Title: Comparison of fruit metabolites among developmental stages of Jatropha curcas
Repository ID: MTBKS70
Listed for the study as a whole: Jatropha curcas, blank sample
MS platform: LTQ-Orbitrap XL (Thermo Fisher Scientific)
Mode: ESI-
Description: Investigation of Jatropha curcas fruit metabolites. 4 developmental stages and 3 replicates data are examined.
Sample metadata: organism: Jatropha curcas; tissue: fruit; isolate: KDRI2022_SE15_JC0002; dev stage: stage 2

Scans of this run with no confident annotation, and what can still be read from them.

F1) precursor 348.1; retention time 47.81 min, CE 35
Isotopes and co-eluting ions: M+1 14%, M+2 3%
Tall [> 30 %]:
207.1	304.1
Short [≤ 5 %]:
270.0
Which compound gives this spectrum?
Tentatively Ampicillin, CC1(C)SC2C(NC(=O)C(N)c3ccccc3)C(=O)N2C1C(=O)O or a related isomer (C16H19N3O4S, [M-H]-). This scan alone may not settle the call. (p = 0.56).
Candidates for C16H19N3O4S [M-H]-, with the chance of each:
  Ampicillin, CC1(C)SC2C(NC(=O)C(N)c3ccccc3)C(=O)N2C1C(=O)O, p=0.56
  CC1(C)SC2CN(NC(=O)Cc3ccccc3)C(=O)N2C1C(=O)O, p=0.03
  CC1(C(=O)O)CSC2C(NC(=O)C(N)c3ccccc3)C(=O)N2C1, p=0.03
  none of these, p=0.38

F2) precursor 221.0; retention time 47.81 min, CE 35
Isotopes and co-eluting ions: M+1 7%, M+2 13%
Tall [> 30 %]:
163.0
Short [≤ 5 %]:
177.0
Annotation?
Ion formula C8H5Cl2O3-; adduct and structure open. What was isolated is the M+2 isotope of that ion.

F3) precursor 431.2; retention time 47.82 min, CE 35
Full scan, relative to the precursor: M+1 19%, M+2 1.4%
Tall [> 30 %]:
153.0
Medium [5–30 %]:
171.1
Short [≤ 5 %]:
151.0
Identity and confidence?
Tentatively the lipid LPA 18:3 (C21H37O7P, [M-H]-). This scan alone may not settle the call. (p = 0.66)

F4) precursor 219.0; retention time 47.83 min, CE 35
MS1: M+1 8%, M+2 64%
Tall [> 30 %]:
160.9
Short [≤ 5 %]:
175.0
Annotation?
Ion formula C8H5Cl2O3-; adduct and structure open. This scan alone may not settle the call.

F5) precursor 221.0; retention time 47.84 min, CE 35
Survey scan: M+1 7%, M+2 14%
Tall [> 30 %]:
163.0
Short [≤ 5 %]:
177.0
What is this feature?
Best ion formula, uncertain: C8H5Cl2O3-. What was isolated is the M+2 isotope of that ion.

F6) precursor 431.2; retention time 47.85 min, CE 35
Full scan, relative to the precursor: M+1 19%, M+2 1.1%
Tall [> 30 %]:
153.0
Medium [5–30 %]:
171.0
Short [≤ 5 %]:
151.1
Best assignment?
Best ion formula, uncertain: C21H36O7P-. This scan alone may not settle the call.

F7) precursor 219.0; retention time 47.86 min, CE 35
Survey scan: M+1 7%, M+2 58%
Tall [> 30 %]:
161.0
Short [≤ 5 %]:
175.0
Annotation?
Best ion formula, uncertain: C8H5Cl2O3-.

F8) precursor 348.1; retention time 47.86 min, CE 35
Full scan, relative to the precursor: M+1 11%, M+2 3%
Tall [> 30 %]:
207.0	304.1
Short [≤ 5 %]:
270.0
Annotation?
Tentatively Ampicillin, CC1(C)SC2C(NC(=O)C(N)c3ccccc3)C(=O)N2C1C(=O)O or a related isomer (C16H19N3O4S, [M-H]-). This scan alone may not settle the call. (p = 0.56).
Candidates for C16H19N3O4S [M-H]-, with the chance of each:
  Ampicillin, CC1(C)SC2C(NC(=O)C(N)c3ccccc3)C(=O)N2C1C(=O)O, p=0.56
  CC1(C)SC2CN(NC(=O)Cc3ccccc3)C(=O)N2C1C(=O)O, p=0.03
  CC1(C(=O)O)CSC2C(NC(=O)C(N)c3ccccc3)C(=O)N2C1, p=0.03
  none of these, p=0.38

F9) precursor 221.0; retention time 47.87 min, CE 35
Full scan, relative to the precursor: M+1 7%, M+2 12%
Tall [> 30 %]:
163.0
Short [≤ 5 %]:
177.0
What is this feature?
Ion formula C8H5Cl2O3-; adduct and structure open. What was isolated is the M+2 isotope of that ion.

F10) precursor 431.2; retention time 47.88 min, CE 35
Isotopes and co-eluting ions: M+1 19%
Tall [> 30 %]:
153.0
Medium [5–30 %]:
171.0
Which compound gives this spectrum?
Best ion formula, uncertain: C21H36O7P-. This scan alone may not settle the call.

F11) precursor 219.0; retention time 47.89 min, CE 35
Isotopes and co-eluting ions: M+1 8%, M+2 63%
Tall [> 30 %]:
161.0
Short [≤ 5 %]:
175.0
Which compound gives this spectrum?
Best ion formula, uncertain: C8H5Cl2O3-.

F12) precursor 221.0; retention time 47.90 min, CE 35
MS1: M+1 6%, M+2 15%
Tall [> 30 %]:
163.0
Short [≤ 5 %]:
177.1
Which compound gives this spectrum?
Ion formula C8H5Cl2O3-; adduct and structure open. What was isolated is the M+2 isotope of that ion.

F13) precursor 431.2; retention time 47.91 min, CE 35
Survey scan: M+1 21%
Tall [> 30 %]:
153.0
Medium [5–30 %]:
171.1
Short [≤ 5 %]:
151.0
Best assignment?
Tentatively the lipid LPA 18:3 (C21H37O7P, [M-H]-). This scan alone may not settle the call. (p = 0.66)

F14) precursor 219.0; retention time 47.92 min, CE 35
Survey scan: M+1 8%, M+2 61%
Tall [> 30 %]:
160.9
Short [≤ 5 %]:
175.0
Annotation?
Ion formula C8H5Cl2O3-; adduct and structure open. This scan alone may not settle the call.

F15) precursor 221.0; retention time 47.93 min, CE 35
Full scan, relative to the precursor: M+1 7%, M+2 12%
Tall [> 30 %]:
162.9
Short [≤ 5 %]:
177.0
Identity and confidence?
Best ion formula, uncertain: C8H5Cl2O3-. What was isolated is the M+2 isotope of that ion.

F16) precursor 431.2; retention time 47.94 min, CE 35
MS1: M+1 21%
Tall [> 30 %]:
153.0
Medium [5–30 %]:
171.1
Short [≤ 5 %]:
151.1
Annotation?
Best ion formula, uncertain: C21H36O7P-. This scan alone may not settle the call.
